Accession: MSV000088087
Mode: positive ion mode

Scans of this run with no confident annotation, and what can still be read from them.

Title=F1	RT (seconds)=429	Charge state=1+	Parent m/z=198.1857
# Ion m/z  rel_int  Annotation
198.1859  53  precursor
181.1594  24  C12H21O+ (NH3 lost)
172.0759  100
171.0918  39
163.1485  37  C12H19+ (H2O + NH3 lost)
160.0748  28
159.0667  58
158.1543  23  C9H20NO+ (C3H4 lost)
153.1140  29
147.1174  26
136.0512  38
135.1173  44  C10H15+ (C2H9NO lost)
128.1076  25  C7H14NO+ (C5H10 lost)
123.0809  24
121.1016  28  C9H13+ (C3H11NO lost)
118.0404  37
107.0858  24  C8H11+ (C4H13NO lost)
100.0760  32  C5H10NO+ (C7H14 lost)
97.1015  32  C7H13+ (C5H11NO lost)
95.0855  41  C7H11+ (C5H13NO lost)
93.0702  31  C7H9+ (C5H15NO lost)
90.9767  99
83.0856  39  C6H11+ (C6H13NO lost)
81.0701  46  C6H9+ (C6H15NO lost)
74.0968  44  C4H12N+ (C8H12O lost)
70.0655  22  C4H8N+ (C8H16O lost)
69.0703  32  C5H9+ (C7H15NO lost)
66.0344  25  C4H4N+ (C8H20O lost)
ID: Likely formula C12H23NO ([M+H]+, ion C12H24NO+). This scan alone may not settle the call. (p = 0.81)

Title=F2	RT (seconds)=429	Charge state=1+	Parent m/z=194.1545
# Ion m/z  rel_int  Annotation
194.1545  28  precursor
179.0932  4
178.1091  4
177.1137  3
153.1138  6
152.1436  4  C10H18N+ (C2H2O lost)
151.0983  6
149.0824  3
138.0665  4
137.0964  3
136.1206  14
136.0873  6
135.1172  100  C10H15+ (C2H5NO lost)
135.0444  10
133.0862  4
124.0874  9
121.1013  3
113.0825  3
112.0870  5
111.0919  7
110.0716  6
109.1014  4
107.0856  4  C8H11+ (C4H9NO lost)
93.0701  9  C7H9+ (C5H11NO lost)
89.0598  26
85.0762  4
60.0449  5  C2H6NO+ (C10H14 lost)
58.0656  7  C3H8N+ (C9H12O lost)
ID: Ion formula probably C12H20NO+. Another ion of the same compound would help confirm this. (p = 0.71)

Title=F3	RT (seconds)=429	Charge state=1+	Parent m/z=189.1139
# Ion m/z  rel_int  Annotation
189.1138  51  precursor
173.1330  9
173.0826  18  C9H9N4+ (CH4 lost)
173.0188  8
163.0979  10  C8H11N4+ (C2H2 lost)
150.0903  10  C7H10N4+•
149.9312  20
149.0824  99  C7H9N4+ (C3H4 lost)
149.0237  9
148.0872  100  C8H10N3+ (C2H3N lost)
147.9314  16
147.0669  9  C7H7N4+ (C3H6 lost)
132.9875  47
131.0861  8
124.0873  12  C6H10N3+ (C4H3N lost)
122.0714  18  C6H8N3+ (C4H5N lost)
121.9731  16
110.0715  10  C5H8N3+ (C5H5N lost)
108.9046  25
108.0558  16  C5H6N3+ (C5H7N lost)
107.0857  9  C8H11+ (C2H2N4 lost)
107.0605  60  C6H7N2+ (C4H6N2 lost)
106.9047  27
93.0699  8  C7H9+ (C3H4N4 lost)
80.0497  12  C5H6N+ (C5H7N3 lost)
71.0495  11
67.0294  36  C3H3N2+ (C7H10N2 lost)
66.0343  11  C4H4N+ (C6H9N3 lost)
ID: Ion formula probably C10H13N4+. (p = 0.69)

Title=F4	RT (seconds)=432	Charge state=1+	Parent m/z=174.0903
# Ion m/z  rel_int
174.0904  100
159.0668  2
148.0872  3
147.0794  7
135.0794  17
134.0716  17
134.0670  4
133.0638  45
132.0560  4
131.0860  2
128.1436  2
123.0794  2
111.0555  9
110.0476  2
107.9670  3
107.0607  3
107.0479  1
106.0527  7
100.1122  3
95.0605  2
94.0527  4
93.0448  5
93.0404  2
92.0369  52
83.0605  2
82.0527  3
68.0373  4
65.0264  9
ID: Mass differences fit HCN to 147.0794. Fragments with one fitting formula: 134.0716 C7H8N3+, 132.0560 C7H6N3+, 107.0607 C6H7N2+, 100.1122 C6H14N+.

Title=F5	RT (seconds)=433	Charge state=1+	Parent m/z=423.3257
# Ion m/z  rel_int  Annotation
423.3260  100  precursor
405.3734  5
239.1487  5
189.1643  4  C14H21+
149.1327  5  C11H17+
147.1175  4  C11H15+
139.0757  5  C8H11O2+
137.1331  5  C10H17+
133.1017  4  C10H13+
133.0862  6
131.0860  4  C10H11+
123.1172  5  C9H15+
123.0809  4  C8H11O+
123.0417  4
121.1014  7  C9H13+
119.0856  7  C9H11+
109.1013  18  C8H13+
107.0857  8  C8H11+
97.0650  4  C6H9O+
95.0857  18  C7H11+
93.0699  8  C7H9+
90.9765  5
89.0597  10
81.0701  11  C6H9+
71.0857  4  C5H11+
69.0702  9  C5H9+
57.0703  6  C4H9+
55.0548  6  C4H7+
ID: Ion formula probably C29H43O2+. (p = 0.80).
Chance of each structure for C29H42O2 [M+H]+: C=CC=C(C=CC)CCC(=O)C1CCC2C3CC=C4CC(O)CCC4(C)C3CCC12C, p=0.04 | CC(C)(C)OC1CCC2(C)C(=CCC3C2CCC2(C)C(Oc4ccccc4)CCC32)C1, p=0.04 | C=C1CC(CC(C)C2CCC3C(=CC=C4CC(C)C(=C)C(C)C4)CCCC32C)OC1=O, p=0.03 | not listed, p=0.89

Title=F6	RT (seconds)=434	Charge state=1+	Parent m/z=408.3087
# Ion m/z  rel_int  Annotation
266.1729  13  C13H25NNaO3+ (C9H18O lost)
250.1778  75  C13H25NNaO2+ (C9H18O2 lost)
221.1750  38  C11H25O4+ (C11H18NNa lost)
206.1520  7  C11H21NNaO+
195.1233  15
192.1364  12  C10H19NNaO+
178.1208  14  C9H17NNaO+
164.1050  9  C8H15NNaO+
159.1171  7  C12H15+
150.0893  11  C7H13NNaO+
137.0967  8  C9H13O+
136.0737  14  C6H11NNaO+
133.1016  6  C10H13+
121.1015  8  C9H13+
109.1014  12  C8H13+
108.0421  7  C4H7NNaO+
105.0701  8  C8H9+
101.0597  7  C5H9O2+
97.0650  15  C6H9O+
95.0856  13  C7H11+
94.0265  33  C3H5NNaO+
89.0598  26
85.1014  8  C6H13+
83.0856  6  C6H11+
81.0701  17  C6H9+
81.0187  100  CH5O4+
69.0703  8  C5H9+
57.0704  8  C4H9+
ID: Ion formula probably C22H43NNaO4+. Another ion of the same compound would help confirm this. (p = 0.72)

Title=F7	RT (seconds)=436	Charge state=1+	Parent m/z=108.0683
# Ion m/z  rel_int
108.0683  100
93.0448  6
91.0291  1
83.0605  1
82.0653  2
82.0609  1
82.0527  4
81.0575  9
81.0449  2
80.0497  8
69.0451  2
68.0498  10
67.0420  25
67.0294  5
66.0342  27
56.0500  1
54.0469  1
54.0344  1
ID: Mass differences fit HCN to 81.0575. Fragments with one fitting formula: 93.0448 C5H5N2+, 81.0449 C4H5N2+, 80.0497 C5H6N+, 69.0451 C3H5N2+, 68.0498 C4H6N+, 67.0294 C3H3N2+, 66.0342 C4H4N+.

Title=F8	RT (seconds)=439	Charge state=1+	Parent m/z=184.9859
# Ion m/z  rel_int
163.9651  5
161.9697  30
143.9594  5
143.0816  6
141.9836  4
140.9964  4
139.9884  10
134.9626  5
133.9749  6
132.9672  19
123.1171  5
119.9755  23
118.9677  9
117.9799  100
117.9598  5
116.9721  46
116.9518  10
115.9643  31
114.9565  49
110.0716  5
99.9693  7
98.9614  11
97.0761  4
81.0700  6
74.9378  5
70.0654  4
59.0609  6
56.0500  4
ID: Likely inorganic or metal-containing ion. This scan alone may not settle the call. (p = 0.78)

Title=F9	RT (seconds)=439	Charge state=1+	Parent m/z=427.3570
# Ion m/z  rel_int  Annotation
427.3578  3  precursor
205.1230  9  C13H17O2+
184.8892  3
177.0913  3
166.0946  4
165.0913  100  C10H13O2+
164.0832  11  C10H12O2+•
163.1109  3
151.0759  5  C9H11O2+
149.0963  5  C10H13O+
137.1330  3
137.0964  4  C9H13O+
133.1015  5  C10H13+
123.0421  3
121.1015  3
119.0857  4  C9H11+
111.1171  3
109.1014  9  C8H13+
107.0856  5  C8H11+
97.1013  4
95.0856  9  C7H11+
93.0698  3
90.9768  8
83.0858  6  C6H11+
81.0701  8  C6H9+
69.0702  14  C5H9+
67.0546  3
55.0547  4  C4H7+
ID: Likely formula C29H46O2 ([M+H]+, ion C29H47O2+). Class: Prenol lipids. (p = 0.82).
Chance of each structure for C29H46O2 [M+H]+: CC(C)=CCCC(C)=CCCC(C)CCCC1(C)CCc2c(C)c(O)c(C)c(C)c2O1, p=0.49 | not listed, p=0.51

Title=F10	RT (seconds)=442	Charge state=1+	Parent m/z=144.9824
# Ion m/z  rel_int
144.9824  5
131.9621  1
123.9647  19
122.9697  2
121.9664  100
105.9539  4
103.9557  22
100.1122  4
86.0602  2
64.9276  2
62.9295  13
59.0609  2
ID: Likely inorganic or metal-containing ion. (p = 0.80)

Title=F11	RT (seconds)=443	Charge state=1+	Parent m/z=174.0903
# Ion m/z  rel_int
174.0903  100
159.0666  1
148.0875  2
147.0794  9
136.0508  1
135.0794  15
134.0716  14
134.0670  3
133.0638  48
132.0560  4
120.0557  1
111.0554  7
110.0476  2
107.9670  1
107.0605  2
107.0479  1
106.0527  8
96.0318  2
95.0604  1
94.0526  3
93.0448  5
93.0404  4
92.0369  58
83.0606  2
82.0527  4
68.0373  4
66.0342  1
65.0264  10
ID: Mass differences fit HCN to 147.0794. Fragments with one fitting formula: 134.0716 C7H8N3+, 132.0560 C7H6N3+.

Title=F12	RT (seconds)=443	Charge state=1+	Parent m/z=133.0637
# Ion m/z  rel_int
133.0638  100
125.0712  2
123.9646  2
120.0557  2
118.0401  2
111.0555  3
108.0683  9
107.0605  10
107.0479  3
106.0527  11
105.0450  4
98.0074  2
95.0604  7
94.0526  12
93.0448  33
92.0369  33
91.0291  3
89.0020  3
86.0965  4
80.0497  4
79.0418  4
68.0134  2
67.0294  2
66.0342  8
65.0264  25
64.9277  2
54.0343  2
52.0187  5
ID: Mass differences fit HCN to 106.0527. Fragments with one fitting formula: 120.0557 C6H6N3+, 118.0401 C6H4N3+, 105.0450 C6H5N2+, 93.0448 C5H5N2+, 91.0291 C5H3N2+, 86.0965 C5H12N+, 67.0294 C3H3N2+, 66.0342 C4H4N+.

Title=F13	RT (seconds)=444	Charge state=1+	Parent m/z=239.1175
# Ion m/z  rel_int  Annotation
239.1180  100  precursor
224.0948  5  C14H12N2O+•
211.1232  6  C14H15N2+ (CO lost)
200.0933  5
199.0861  3  C12H11N2O+ (C3H4 lost)
198.2220  2
198.0920  6  C13H12NO+ (C2H3N lost)
198.0776  4
198.0657  2
195.1236  3
160.0756  5  C10H10NO+ (C5H5N lost)
159.0670  4
158.0596  3  C10H8NO+ (C5H7N lost)
147.0682  25  C9H9NO+•
147.0633  3
146.0604  23  C9H8NO+ (C6H7N lost)
135.1172  6
133.0862  5
123.0807  15  C8H11O+ (C7H4N2 lost)
121.1014  6
118.0654  10  C8H8N+ (C7H7NO lost)
94.0652  3  C6H8N+ (C9H7NO lost)
90.9767  4
89.0598  9
83.0858  3
80.0498  3  C5H6N+ (C10H9NO lost)
69.0703  5  C5H9+ (C10H6N2O lost)
57.0705  2  C4H9+ (C11H6N2O lost)
ID: Ion formula probably C15H15N2O+. This scan alone may not settle the call. (p = 0.84)

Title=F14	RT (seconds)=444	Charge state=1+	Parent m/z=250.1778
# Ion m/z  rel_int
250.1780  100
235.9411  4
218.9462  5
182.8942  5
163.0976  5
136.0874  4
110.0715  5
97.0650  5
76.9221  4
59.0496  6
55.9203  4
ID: Ion formula C13H25NNaO2+; adduct and structure open. Another ion of the same compound would help confirm this.

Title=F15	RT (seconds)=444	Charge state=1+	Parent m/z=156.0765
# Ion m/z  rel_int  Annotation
140.1185  4
138.1030  8
115.1062  4
114.1028  22
113.1075  5
112.1123  6
112.0872  8  C5H10N3+ (CO2 lost)
111.0919  15
111.0748  7
110.0715  100  C5H8N3+ (CH2O2 lost)
109.0761  4
100.0757  5  C5H10NO+ (CN2O lost)
99.0442  4  C5H7O2+ (CH3N3 lost)
98.0965  6
97.0762  16  C5H9N2+ (CHNO2 lost)
97.0650  12
87.0918  5
87.0554  18  C3H7N2O+ (C3H3NO lost)
86.0965  5
86.0601  4  C4H8NO+ (C2H2N2O lost)
85.0761  6  C4H9N2+ (C2HNO2 lost)
83.0605  4
72.0811  15  C4H10N+ (C2N2O2 lost)
70.0655  11  C4H8N+ (C2H2N2O2 lost)
69.0451  31  C3H5N2+ (C3H5NO2 lost)
59.0609  9  C2H7N2+ (C4H3NO2 lost)
58.0656  12  C3H8N+ (C3H2N2O2 lost)
56.0500  6  C3H6N+ (C3H4N2O2 lost)
ID: Tentatively histidine, NC(Cc1c[nH]cn1)C(=O)O (C6H9N3O2, [M+H]+). (p = 0.62).
Chance of each structure for C6H9N3O2 [M+H]+: histidine, NC(Cc1c[nH]cn1)C(=O)O, p=0.62 | not listed, p=0.38
